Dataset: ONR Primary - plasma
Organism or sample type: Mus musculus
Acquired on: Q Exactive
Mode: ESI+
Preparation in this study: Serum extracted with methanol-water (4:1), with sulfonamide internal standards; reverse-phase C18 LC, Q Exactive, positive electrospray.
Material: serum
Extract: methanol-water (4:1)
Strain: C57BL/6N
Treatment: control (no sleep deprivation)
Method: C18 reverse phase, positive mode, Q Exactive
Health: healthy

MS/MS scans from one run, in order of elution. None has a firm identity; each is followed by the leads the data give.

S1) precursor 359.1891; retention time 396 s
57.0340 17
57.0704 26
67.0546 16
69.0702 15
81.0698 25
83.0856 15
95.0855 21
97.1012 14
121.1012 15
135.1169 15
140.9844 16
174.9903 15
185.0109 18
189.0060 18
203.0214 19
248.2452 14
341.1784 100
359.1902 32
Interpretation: Mass differences fit H2O to 341.1784. Small ions: 135.1169 C10H15+, 121.1012 C9H13+, 97.1012 C7H13+, 95.0855 C7H11+, 83.0856 C6H11+, 81.0698 C6H9+, 69.0702 C5H9+, 67.0546 C5H7+, 57.0704 C4H9+, 57.0340 C3H5O+.

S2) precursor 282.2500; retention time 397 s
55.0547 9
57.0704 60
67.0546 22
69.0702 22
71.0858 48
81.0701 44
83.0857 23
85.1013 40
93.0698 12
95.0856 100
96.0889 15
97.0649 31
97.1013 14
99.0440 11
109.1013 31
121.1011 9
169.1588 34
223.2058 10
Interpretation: Small ions: 85.1013 C6H13+, 81.0701 C6H9+, 71.0858 C5H11+, 69.0702 C5H9+, 67.0546 C5H7+, 57.0704 C4H9+, 55.0547 C4H7+.

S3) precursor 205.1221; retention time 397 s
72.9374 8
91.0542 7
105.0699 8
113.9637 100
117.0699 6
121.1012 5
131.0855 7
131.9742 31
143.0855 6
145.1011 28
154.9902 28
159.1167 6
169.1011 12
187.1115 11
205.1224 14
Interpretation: Ion formula C13H17O2+; adduct and structure open. Some main peaks are unassigned, so the spectrum may be mixed.

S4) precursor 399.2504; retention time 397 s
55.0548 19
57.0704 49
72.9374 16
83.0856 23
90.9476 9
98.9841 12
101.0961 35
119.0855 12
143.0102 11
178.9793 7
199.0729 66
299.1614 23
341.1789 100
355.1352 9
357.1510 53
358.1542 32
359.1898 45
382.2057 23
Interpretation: [M+H]+ of C18H39O7P; best candidate, uncertain: Tri(butoxyethyl)phosphate, CCCCOCCOP(=O)(OCCOCCCC)OCCOCCCC.

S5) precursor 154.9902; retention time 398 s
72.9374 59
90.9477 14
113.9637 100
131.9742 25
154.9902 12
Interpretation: Reads as inorganic or metal-containing ion. Confidence 0.80.

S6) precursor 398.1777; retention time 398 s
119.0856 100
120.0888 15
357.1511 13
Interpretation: Small ions: 119.0856 C9H11+. Candidate ion formulas, none certain: C23H28NO3S+ (score 0.41, explains 69%).

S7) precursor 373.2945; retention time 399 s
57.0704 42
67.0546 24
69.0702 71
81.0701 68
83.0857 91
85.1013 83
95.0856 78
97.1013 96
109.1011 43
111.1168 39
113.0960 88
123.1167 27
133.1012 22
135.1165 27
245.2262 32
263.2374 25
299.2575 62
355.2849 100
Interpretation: Probably MG 18:1;O, C21H40O5, as [M+H]+. Confidence 0.88.
Peaks:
- 57.0704 = C4H9+
- 67.0546 = C5H7+
- 69.0702 = C5H9+
- 81.0701 = C6H9+
- 83.0857 = C6H11+
- 85.1013 = C6H13+
- 95.0856 = C7H11+
- 97.1013 = C7H13+
- 109.1011 = C8H13+
- 111.1168 = C8H15+
- 113.0960 = C7H13O+
- 123.1167 = C9H15+
- 133.1012 = C10H13+
- 135.1165 = C10H15+
- 245.2262 = C18H29+
- 263.2374 = C18H31O+
- 299.2575 = C18H35O3+ (C3H6O2 lost)
- 355.2849 = C21H39O4+ (H2O lost)

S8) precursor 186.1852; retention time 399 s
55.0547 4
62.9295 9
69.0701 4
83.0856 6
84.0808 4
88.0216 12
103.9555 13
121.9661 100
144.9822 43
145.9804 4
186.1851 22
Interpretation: Ion formula probably C11H24NO+. The call may need more than this one scan. Some main peaks are unassigned, so the spectrum may be mixed.

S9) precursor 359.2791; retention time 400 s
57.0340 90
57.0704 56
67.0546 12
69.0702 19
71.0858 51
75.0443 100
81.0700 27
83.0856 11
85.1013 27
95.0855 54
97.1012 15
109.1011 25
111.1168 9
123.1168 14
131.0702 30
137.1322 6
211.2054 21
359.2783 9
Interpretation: Ion formula C20H39O5+; adduct and structure open. Confidence 0.98.
Possible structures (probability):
- [3-(2,3-dihydroxypropoxy)-2-hydroxypropyl] tetradecanoate, CCCCCCCCCCCCCC(=O)OCC(O)COCC(O)CO as [M+H-H2O]+ 0.27
- CCCCCCCCCCCCCC(=O)OC(CO)COCC(O)CO as [M+H-H2O]+ 0.06
- 2,3-dihydroxypropyl 2-tetradecyloxirane-2-carboxylate, CCCCCCCCCCCCCCC1(C(=O)OCC(O)CO)CO1 as [M+H]+ 0.04
- other 0.63
Peaks:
- 57.0340 = C3H5O+
- 57.0704 = C4H9+
- 67.0546 = C5H7+
- 69.0702 = C5H9+
- 71.0858 = C5H11+
- 75.0443 = C3H7O2+
- 81.0700 = C6H9+
- 83.0856 = C6H11+
- 85.1013 = C6H13+
- 95.0855 = C7H11+
- 97.1012 = C7H13+
- 109.1011 = C8H13+
- 111.1168 = C8H15+
- 123.1168 = C9H15+
- 131.0702 = C6H11O3+
- 137.1322 = C10H17+
- 211.2054 = C14H27O+
- 359.2783 = C20H39O5+ (precursor)

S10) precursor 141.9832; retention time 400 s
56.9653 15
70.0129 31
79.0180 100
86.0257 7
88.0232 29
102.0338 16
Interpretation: Small ions: 79.0180 C5H3O+.

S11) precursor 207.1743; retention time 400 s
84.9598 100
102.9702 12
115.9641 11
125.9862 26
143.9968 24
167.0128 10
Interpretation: Ion formula probably C14H23O+. This scan alone may not settle the call. Some main peaks are unassigned, so the spectrum may be mixed.

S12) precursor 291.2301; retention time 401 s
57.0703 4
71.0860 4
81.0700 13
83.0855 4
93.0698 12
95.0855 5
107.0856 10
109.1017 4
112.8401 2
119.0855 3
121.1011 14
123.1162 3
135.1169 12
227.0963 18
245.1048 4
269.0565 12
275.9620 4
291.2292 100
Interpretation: Ion formula probably C17H32NaO2+. Confidence 0.54.
Peaks:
- 57.0703 = C4H9+
- 71.0860 = C5H11+
- 81.0700 = C6H9+
- 83.0855 = C6H11+
- 93.0698 = C7H9+
- 95.0855 = C7H11+
- 107.0856 = C8H11+
- 109.1017 = C8H13+
- 119.0855 = C9H11+
- 121.1011 = C9H13+
- 123.1162 = C9H15+
- 135.1169 = C10H15+
- 291.2292 = C17H32NaO2+ (precursor)

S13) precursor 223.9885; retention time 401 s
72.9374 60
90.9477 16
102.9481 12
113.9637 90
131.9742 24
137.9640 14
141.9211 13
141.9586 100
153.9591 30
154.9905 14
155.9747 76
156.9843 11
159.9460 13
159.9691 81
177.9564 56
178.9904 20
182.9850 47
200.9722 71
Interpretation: Reads as inorganic or metal-containing ion. Confidence 0.80.

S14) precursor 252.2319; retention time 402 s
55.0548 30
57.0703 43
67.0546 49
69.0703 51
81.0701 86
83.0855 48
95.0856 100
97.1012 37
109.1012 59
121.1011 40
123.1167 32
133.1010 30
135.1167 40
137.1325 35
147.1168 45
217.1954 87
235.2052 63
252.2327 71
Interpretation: Tentatively the lipid FA 16:2 amide (C16H29NO, [M+H]+). Confidence 0.55.
Peaks:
- 55.0548 = C4H7+
- 57.0703 = C4H9+
- 67.0546 = C5H7+
- 69.0703 = C5H9+
- 81.0701 = C6H9+
- 83.0855 = C6H11+
- 95.0856 = C7H11+
- 97.1012 = C7H13+
- 109.1012 = C8H13+
- 121.1011 = C9H13+
- 123.1167 = C9H15+
- 133.1010 = C10H13+
- 135.1167 = C10H15+
- 137.1325 = C10H17+
- 217.1954 = C16H25+ (H2O + NH3 lost)
- 235.2052 = C16H27O+ (NH3 lost)
- 252.2327 = C16H30NO+ (precursor)

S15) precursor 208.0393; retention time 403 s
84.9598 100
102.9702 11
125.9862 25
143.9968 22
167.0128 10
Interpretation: Reads as calcium adduct ion (CaC7H10N3O2+). Confidence 0.80.

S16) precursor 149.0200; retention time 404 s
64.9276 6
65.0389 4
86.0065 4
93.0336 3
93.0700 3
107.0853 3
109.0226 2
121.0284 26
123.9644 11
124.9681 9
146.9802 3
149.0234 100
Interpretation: Small ions: 93.0336 C6H5O+, 65.0389 C5H5+.

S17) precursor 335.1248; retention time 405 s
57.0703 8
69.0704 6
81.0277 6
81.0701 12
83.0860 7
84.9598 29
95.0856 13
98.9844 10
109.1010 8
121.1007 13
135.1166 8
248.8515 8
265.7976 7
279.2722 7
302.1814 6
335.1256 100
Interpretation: Ion formula probably C19H20NaO4+. This ion alone may not settle the call. Confidence 0.89.
Peaks:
- 57.0703 = C4H9+
- 69.0704 = C5H9+
- 81.0701 = C6H9+
- 83.0860 = C6H11+
- 95.0856 = C7H11+
- 109.1010 = C8H13+
- 121.1007 = C9H13+
- 135.1166 = C10H15+
- 335.1256 = C19H20NaO4+ (precursor)

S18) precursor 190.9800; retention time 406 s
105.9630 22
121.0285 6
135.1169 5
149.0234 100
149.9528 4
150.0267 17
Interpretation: Reads as inorganic or metal-containing ion. Confidence 0.80.

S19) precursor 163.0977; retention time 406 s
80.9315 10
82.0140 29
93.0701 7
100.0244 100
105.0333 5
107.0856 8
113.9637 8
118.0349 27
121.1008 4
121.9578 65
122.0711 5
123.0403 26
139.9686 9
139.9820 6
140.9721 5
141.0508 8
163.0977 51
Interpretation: Ion formula probably C8H11N4+. The call may need more than this one scan. Some main peaks are unassigned, so the spectrum may be mixed.

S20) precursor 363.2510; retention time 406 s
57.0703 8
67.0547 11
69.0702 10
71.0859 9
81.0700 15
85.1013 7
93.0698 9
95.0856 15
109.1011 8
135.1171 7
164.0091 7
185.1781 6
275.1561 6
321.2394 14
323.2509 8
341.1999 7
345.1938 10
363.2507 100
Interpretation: Ion formula probably C20H36NaO4+. This scan alone may not settle the call. Confidence 0.73.
Peaks:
- 57.0703 = C4H9+
- 67.0547 = C5H7+
- 69.0702 = C5H9+
- 71.0859 = C5H11+
- 81.0700 = C6H9+
- 85.1013 = C6H13+
- 93.0698 = C7H9+
- 95.0856 = C7H11+
- 109.1011 = C8H13+
- 135.1171 = C10H15+
- 321.2394 = C18H34NaO3+ (C2H2O lost)
- 363.2507 = C20H36NaO4+ (precursor)

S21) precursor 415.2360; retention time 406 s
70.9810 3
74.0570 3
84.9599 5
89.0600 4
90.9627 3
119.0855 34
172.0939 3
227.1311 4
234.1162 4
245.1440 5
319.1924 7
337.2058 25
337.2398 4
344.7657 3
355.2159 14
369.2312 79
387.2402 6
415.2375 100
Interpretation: Mass differences fit CH2O2 to 369.2312, C2H4O2 to 355.2159. Small ions: 119.0855 C9H11+, 89.0600 C4H9O2+.

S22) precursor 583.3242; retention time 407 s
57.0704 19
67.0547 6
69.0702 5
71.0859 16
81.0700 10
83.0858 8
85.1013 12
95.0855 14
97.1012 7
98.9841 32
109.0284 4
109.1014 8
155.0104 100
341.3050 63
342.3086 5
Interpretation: Probably LPI 18:0, C27H53O12P, as [M+H-H2O]+. Confidence 0.85.
Peaks:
- 57.0704 = C4H9+
- 67.0547 = C5H7+
- 69.0702 = C5H9+
- 71.0859 = C5H11+
- 81.0700 = C6H9+
- 83.0858 = C6H11+
- 85.1013 = C6H13+
- 95.0855 = C7H11+
- 97.1012 = C7H13+
- 98.9841 = H4O4P+
- 109.0284 = C6H5O2+
- 109.1014 = C8H13+
- 155.0104 = C3H8O5P+
- 341.3050 = C21H41O3+

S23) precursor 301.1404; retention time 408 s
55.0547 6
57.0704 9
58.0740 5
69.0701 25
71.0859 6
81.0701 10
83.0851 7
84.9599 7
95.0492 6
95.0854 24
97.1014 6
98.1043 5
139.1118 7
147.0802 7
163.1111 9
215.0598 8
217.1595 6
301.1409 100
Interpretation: Ion formula probably C16H22NaO4+. This scan alone may not settle the call. Confidence 0.75.
Peaks:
- 55.0547 = C4H7+
- 57.0704 = C4H9+
- 69.0701 = C5H9+
- 71.0859 = C5H11+
- 81.0701 = C6H9+
- 83.0851 = C6H11+
- 95.0492 = C6H7O+
- 95.0854 = C7H11+
- 97.1014 = C7H13+
- 139.1118 = C9H15O+
- 147.0802 = C10H11O+
- 163.1111 = C11H15O+
- 217.1595 = C15H21O+ (CHNaO3 lost)
- 301.1409 = C16H22NaO4+ (precursor)

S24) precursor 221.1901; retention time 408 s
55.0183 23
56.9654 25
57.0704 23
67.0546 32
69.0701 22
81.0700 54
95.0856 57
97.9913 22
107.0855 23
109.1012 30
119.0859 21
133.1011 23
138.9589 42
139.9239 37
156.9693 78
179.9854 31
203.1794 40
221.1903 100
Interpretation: C15H25O+; most likely C15H24O as [M+H]+. No structure assigned. Confidence 0.84.
Peaks:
- 55.0183 = C3H3O+
- 57.0704 = C4H9+
- 67.0546 = C5H7+
- 69.0701 = C5H9+
- 81.0700 = C6H9+
- 95.0856 = C7H11+
- 107.0855 = C8H11+
- 109.1012 = C8H13+
- 119.0859 = C9H11+
- 133.1011 = C10H13+ (C5H12O lost)
- 203.1794 = C15H23+ (H2O lost)
- 221.1903 = C15H25O+ (precursor)

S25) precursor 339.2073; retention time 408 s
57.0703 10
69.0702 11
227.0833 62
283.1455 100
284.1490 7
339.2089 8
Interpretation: Mass differences fit C4H8 to 283.1455. Small ions: 69.0702 C5H9+, 57.0703 C4H9+.
